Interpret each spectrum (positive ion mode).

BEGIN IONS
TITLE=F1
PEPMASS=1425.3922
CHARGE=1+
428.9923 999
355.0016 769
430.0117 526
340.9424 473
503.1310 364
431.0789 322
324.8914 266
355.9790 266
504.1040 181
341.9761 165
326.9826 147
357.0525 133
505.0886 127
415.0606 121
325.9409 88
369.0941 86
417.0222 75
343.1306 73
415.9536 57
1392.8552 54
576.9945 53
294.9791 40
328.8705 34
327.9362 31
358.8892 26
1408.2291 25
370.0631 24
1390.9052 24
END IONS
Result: Likely siloxane background ion. This scan alone may not settle the call. Confidence 0.93. Eluted at 26.4 min.

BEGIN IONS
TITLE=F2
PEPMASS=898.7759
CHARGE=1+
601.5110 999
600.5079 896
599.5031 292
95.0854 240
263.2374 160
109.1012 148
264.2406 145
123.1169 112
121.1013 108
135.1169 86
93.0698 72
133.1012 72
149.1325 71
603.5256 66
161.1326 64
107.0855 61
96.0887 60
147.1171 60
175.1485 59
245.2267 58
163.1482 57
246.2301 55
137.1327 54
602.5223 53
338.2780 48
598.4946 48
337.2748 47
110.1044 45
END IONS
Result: The ion is C57H102NO6+. What was isolated is the M+2 isotope of that ion. Eluted at 26.6 min.

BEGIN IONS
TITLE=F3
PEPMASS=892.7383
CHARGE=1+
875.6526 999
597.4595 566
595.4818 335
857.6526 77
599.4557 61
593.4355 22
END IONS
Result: Best ion formula, uncertain: C57H98NO6+. This scan alone may not settle the call. Some main peaks are unassigned, so the spectrum may be mixed. Eluted at 25.7 min.

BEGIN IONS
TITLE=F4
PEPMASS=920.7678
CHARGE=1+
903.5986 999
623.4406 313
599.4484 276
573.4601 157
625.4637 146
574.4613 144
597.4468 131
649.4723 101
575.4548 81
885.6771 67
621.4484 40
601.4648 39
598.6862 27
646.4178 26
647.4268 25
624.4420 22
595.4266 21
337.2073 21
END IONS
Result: Best ion formula, uncertain: C59H102NO6+. This scan alone may not settle the call. Some main peaks are unassigned, so the spectrum may be mixed. Eluted at 26.4 min.

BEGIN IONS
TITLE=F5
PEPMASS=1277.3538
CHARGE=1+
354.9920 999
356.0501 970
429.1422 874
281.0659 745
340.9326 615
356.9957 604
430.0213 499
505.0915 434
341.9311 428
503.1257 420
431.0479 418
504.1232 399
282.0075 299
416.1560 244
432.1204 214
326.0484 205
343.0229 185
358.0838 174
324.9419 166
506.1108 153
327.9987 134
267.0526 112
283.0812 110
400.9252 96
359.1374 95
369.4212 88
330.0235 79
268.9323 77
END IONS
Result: Likely siloxane background ion. This scan alone may not settle the call. Confidence 0.93. Eluted at 26.0 min.

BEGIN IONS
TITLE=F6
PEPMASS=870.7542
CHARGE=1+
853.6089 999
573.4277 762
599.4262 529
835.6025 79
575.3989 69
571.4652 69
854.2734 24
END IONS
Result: Best ion formula, uncertain: C55H100NO6+. Some main peaks are unassigned, so the spectrum may be mixed. Eluted at 26.5 min.

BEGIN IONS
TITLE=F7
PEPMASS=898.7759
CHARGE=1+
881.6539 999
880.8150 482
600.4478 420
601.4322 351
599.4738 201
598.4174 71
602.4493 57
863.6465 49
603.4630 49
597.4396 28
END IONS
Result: Best ion formula, uncertain: C57H102NO6+. What was isolated is the M+2 isotope of that ion. Eluted at 26.6 min.

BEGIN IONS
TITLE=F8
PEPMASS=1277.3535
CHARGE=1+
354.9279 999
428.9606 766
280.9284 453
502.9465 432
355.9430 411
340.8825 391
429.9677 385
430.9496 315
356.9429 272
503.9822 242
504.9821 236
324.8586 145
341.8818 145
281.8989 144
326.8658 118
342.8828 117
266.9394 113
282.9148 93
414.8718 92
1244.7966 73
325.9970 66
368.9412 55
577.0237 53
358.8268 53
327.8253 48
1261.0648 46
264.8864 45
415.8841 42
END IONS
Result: Likely siloxane background ion. This scan alone may not settle the call. Confidence 0.93. Eluted at 25.9 min.

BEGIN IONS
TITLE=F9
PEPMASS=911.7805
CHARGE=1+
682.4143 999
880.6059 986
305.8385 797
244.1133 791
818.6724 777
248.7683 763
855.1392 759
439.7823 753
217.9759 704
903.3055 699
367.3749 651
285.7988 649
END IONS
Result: Best ion formula, uncertain: C57H103N2O6+. This ion alone may not settle the call. Eluted at 26.6 min.

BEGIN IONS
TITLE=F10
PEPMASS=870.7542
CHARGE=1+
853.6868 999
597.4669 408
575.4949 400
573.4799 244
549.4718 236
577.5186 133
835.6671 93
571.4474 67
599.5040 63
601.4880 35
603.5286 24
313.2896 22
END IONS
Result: Best ion formula, uncertain: C55H100NO6+. Some main peaks are unassigned, so the spectrum may be mixed. Eluted at 26.9 min.

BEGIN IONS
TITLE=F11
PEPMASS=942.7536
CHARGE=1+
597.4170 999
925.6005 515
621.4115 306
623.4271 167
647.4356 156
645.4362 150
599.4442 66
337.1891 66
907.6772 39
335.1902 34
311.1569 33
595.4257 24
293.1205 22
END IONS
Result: Best ion formula, uncertain: C61H100NO6+. Eluted at 25.8 min.

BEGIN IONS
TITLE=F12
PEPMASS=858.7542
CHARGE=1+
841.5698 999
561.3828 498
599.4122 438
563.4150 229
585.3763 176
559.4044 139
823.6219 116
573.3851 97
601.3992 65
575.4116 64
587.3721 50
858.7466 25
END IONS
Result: The ion is C54H100NO6+. This scan alone may not settle the call. Some main peaks are unassigned, so the spectrum may be mixed. Eluted at 26.9 min.

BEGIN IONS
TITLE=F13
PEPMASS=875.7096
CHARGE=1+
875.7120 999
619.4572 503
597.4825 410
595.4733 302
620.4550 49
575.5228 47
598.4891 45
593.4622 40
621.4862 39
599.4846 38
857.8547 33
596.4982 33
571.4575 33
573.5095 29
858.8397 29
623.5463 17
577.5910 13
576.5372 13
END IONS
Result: Best ion formula, uncertain: C55H96NaO6+. This scan alone may not settle the call. Eluted at 26.8 min.

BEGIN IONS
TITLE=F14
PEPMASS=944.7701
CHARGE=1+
599.4573 999 C37H61NO5+•
927.6579 426
647.4438 220
623.4365 192
597.4766 53
337.2251 49
601.4531 43
909.6190 37
649.4205 31
311.1754 29
645.4581 29
625.4593 22
293.1727 21
END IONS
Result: Best ion formula, uncertain: C61H102NO6+. This scan alone may not settle the call. Confidence 0.89. Eluted at 26.3 min.

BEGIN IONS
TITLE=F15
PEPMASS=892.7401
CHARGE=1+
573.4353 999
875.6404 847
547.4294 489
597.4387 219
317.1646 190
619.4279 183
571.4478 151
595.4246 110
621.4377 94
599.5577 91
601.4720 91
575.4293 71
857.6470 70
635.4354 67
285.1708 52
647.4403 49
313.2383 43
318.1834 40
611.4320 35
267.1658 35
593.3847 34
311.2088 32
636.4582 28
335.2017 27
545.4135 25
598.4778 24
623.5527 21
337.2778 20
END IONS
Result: Best ion formula, uncertain: C57H98NO6+. Eluted at 26.1 min.

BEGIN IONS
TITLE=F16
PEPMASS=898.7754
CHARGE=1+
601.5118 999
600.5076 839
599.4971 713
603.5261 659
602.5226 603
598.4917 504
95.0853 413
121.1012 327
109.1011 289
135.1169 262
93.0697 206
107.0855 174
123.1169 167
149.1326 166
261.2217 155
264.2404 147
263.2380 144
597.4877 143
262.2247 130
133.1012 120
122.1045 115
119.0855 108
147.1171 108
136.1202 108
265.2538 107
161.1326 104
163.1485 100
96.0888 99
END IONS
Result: The ion is C57H102NO6+. What was isolated is the M+2 isotope of that ion. Eluted at 26.8 min.

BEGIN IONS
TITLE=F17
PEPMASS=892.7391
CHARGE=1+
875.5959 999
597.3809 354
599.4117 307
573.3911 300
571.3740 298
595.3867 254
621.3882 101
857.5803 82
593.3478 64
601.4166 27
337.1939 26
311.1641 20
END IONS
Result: Best ion formula, uncertain: C57H98NO6+. Some main peaks are unassigned, so the spectrum may be mixed. Eluted at 25.9 min.

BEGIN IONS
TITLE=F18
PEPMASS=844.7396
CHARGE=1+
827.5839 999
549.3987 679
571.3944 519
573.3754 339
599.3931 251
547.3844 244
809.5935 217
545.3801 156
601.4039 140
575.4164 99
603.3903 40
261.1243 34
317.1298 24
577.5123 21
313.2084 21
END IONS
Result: Best ion formula, uncertain: C53H98NO6+. Some main peaks are unassigned, so the spectrum may be mixed. Eluted at 26.7 min.

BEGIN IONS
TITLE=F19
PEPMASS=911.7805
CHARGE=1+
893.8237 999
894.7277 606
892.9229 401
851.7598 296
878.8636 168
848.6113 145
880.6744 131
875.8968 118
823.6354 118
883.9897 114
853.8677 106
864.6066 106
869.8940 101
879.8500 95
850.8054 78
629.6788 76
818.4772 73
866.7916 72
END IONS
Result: Best ion formula, uncertain: C57H103N2O6+. This ion alone may not settle the call. Eluted at 26.6 min.

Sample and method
Sample origin: Homo sapiens
MS platform: LTQ Velos ETD
Sample: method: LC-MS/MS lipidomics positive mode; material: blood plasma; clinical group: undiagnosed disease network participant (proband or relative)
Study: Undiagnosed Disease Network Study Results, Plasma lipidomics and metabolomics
